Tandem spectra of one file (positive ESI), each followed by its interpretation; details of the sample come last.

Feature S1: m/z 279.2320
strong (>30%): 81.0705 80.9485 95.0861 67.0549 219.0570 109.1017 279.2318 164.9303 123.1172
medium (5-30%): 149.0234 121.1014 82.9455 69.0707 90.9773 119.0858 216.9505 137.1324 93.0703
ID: A weak lead: FA 18:2;O, C18H32O3, [M+H-H2O]+. Estimated probability 0.53. It comes off at 4.4 min.
Annotated peaks: 67.0549 = C5H7+; 69.0707 = C5H9+; 81.0705 = C6H9+; 93.0703 = C7H9+; 95.0861 = C7H11+; 109.1017 = C8H13+; 119.0858 = C9H11+; 121.1014 = C9H13+; 123.1172 = C9H15+; 137.1324 = C10H17+; 279.2318 = C18H31O2+ precursor

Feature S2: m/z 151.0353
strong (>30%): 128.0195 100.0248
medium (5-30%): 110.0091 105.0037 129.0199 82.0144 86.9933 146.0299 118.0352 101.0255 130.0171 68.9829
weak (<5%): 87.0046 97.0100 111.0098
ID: Likely magnesium adduct ion: MgC5H7N2O2+. Estimated probability 0.79. It comes off at 4.5 min.

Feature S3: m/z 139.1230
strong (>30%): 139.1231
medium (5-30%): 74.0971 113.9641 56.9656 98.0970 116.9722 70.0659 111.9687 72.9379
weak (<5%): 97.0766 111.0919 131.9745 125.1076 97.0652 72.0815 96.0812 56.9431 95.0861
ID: Tentative composition C8H15N2+. This spectrum alone may not be enough to confirm it. It comes off at 4.5 min.

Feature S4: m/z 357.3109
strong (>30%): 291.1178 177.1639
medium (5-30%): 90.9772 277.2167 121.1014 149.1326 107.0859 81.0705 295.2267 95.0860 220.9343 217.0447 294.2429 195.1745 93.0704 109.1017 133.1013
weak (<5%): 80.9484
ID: Tentative composition C20H41N2O3+. Another ion of the same compound would help confirm this. Much of the strong signal is not assigned to this ion. It comes off at 4.5 min.

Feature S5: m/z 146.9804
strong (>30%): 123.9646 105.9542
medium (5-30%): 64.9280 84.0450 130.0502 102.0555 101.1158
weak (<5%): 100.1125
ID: Reads as inorganic or metal-containing ion. Estimated probability 0.80. It comes off at 4.5 min.

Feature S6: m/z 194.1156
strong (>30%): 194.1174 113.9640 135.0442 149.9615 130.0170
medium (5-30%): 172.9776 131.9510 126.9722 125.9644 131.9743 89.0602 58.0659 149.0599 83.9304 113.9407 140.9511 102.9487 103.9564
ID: Reads as inorganic or metal-containing ion. A better scan would help confirm this. Estimated probability 0.78. It comes off at 4.6 min.

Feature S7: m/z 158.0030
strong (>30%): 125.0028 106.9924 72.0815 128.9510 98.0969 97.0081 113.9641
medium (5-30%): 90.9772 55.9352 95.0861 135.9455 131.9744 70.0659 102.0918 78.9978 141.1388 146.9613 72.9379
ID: Not annotated. It comes off at 4.6 min.

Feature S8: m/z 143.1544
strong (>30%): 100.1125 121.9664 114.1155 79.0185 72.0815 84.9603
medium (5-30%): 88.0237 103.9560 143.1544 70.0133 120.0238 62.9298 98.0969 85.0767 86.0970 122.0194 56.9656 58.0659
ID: The ion is C8H19N2+. Much of the strong signal is not assigned to this ion. It comes off at 4.6 min.

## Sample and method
Source: Homo sapiens
MS platform: Q Exactive
Study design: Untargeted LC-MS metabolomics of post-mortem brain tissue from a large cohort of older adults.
Sample: material: brain tissue
Project: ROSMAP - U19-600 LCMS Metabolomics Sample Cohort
